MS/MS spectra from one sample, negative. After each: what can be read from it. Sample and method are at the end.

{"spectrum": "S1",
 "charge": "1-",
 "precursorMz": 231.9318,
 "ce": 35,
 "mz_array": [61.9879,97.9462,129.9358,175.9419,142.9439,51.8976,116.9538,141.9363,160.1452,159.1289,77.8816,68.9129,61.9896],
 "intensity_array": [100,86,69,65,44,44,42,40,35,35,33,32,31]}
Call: Likely inorganic or metal-containing ion. Confidence 0.65. RT = 371 s

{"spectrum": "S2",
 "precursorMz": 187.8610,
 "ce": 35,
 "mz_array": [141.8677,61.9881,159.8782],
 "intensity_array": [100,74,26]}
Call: Likely inorganic or metal-containing ion. A better scan would help confirm this. Confidence 0.78. RT = 371 s

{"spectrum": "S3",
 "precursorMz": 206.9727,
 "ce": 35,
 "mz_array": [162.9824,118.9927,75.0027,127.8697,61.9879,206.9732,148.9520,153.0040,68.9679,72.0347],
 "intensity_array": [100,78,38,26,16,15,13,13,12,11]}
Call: Likely inorganic or metal-containing ion. A better scan would help confirm this. Confidence 0.78. RT = 370 s

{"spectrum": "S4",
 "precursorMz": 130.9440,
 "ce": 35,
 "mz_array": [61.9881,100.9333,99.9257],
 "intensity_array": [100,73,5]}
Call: Likely inorganic or metal-containing ion. Confidence 0.80. The spectrum may be mixed. RT = 373 s

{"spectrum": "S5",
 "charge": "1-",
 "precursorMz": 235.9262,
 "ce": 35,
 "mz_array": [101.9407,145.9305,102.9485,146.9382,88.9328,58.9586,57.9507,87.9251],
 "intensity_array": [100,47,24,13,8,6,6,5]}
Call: Likely inorganic or metal-containing ion. Confidence 0.80. RT = 372 s

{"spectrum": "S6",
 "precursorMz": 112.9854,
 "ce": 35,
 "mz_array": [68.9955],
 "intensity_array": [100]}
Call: Likely Trifluoroacetic acid, O=C(O)C(F)(F)F (C2HF3O2, [M-H]-). A better scan would help confirm this. Confidence 0.76. RT = 377 s.
Assigned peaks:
68.9955: CF3-
Chance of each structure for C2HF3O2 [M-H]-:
Trifluoroacetic acid, O=C(O)C(F)(F)F 76%
something else 24%

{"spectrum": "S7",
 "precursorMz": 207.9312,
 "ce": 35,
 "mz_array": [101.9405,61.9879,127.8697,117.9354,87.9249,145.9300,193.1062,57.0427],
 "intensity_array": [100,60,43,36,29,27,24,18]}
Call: Likely inorganic or metal-containing ion. Confidence 0.80. RT = 374 s

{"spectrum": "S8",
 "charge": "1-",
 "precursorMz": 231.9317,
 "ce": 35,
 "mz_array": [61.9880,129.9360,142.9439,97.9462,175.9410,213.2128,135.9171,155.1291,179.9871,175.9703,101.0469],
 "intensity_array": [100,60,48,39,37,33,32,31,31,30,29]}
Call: Likely inorganic or metal-containing ion. Confidence 0.80. RT = 376 s

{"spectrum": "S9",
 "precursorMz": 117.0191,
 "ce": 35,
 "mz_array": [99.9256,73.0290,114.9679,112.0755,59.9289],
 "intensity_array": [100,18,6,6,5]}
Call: Likely inorganic or metal-containing ion. Confidence 0.65. The spectrum may be mixed. RT = 375 s

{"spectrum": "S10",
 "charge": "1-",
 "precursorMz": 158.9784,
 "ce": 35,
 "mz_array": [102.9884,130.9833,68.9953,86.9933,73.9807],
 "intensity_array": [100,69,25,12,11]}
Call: Probably not a sample metabolite as such: magnesium adduct ion, MgC3H3O6-. Confidence 0.86. RT = 374 s

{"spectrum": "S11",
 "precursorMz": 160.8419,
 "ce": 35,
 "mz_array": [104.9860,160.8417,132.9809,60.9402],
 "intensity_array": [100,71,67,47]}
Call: Likely inorganic or metal-containing ion. A better scan would help confirm this. Confidence 0.78. RT = 376 s

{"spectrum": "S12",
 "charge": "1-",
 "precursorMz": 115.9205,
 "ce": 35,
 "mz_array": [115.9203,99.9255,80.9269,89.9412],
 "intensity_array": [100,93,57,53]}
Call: Likely inorganic or metal-containing ion. A better scan would help confirm this. Confidence 0.78. RT = 373 s

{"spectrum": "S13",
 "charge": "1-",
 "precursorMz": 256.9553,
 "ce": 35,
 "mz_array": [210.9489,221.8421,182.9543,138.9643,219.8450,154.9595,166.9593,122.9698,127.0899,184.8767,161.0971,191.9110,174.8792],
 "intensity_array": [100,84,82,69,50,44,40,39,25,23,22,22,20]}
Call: Likely inorganic or metal-containing ion. Confidence 0.80. RT = 376 s

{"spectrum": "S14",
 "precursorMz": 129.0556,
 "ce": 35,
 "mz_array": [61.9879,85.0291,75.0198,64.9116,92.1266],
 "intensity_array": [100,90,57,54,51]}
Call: Best ion formula, uncertain: C6H9O3-. Much of the strong signal is not assigned to this ion. RT = 371 s

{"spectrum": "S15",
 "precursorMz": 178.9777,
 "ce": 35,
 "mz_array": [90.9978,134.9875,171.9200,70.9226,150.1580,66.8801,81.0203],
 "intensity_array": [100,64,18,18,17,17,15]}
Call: Likely inorganic or metal-containing ion. A better scan would help confirm this. Confidence 0.78. RT = 374 s

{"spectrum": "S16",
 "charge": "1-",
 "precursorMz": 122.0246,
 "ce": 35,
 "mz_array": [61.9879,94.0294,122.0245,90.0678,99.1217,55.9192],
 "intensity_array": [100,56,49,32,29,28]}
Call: Best ion formula, uncertain: C6H4NO2-. A better scan would help confirm this. Much of the strong signal is not assigned to this ion. RT = 374 s

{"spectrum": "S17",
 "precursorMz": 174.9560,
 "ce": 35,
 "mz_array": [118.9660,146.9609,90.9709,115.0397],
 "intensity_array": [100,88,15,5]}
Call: Probably not a sample metabolite as such: calcium adduct ion, CaC3H3O6-. Confidence 0.89. RT = 377 s

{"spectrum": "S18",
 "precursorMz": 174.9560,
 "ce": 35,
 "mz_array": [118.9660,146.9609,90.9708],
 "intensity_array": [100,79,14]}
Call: Probably not a sample metabolite as such: calcium adduct ion, CaC3H3O6-. Confidence 0.89. RT = 372 s

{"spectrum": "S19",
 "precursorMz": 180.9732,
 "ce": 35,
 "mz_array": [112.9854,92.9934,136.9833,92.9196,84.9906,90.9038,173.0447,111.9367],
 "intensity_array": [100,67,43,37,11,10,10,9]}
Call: Likely inorganic or metal-containing ion. Confidence 0.80. RT = 374 s

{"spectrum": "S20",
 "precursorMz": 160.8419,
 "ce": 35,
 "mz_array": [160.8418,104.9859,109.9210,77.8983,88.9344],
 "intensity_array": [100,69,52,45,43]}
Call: Likely inorganic or metal-containing ion. A better scan would help confirm this. Confidence 0.78. RT = 371 s

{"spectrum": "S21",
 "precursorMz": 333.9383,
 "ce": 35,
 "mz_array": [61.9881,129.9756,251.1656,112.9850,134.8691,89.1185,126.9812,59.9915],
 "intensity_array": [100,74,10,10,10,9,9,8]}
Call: Probably not a sample metabolite as such: salt cluster ion, C4H4NO11Na4-. Confidence 0.94. RT = 375 s

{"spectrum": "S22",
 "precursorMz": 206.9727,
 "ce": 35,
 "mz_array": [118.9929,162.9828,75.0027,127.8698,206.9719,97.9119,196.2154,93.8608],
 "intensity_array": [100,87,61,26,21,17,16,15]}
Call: Likely inorganic or metal-containing ion. A better scan would help confirm this. Confidence 0.78. RT = 376 s

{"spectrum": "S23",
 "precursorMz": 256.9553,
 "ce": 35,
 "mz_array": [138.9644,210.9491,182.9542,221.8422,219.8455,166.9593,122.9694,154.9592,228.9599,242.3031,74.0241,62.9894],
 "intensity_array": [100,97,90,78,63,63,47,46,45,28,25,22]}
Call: Likely inorganic or metal-containing ion. Confidence 0.80. RT = 371 s

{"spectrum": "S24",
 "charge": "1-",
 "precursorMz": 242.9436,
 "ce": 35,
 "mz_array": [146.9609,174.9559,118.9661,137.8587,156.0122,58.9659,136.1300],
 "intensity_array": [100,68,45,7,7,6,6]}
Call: Likely inorganic or metal-containing ion. A better scan would help confirm this. Confidence 0.78. RT = 373 s

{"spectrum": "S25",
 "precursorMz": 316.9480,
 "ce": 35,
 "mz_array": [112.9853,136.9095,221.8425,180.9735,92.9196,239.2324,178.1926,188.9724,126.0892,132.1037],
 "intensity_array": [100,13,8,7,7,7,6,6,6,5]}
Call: Likely inorganic or metal-containing ion. Confidence 0.80. RT = 375 s

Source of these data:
Organism or sample type: Vibrio cholerae
MS platform: Thermo Fusion Orbitrap
Run details: method: rp neg; material: bacterial cells; strain: N16961 background
Project: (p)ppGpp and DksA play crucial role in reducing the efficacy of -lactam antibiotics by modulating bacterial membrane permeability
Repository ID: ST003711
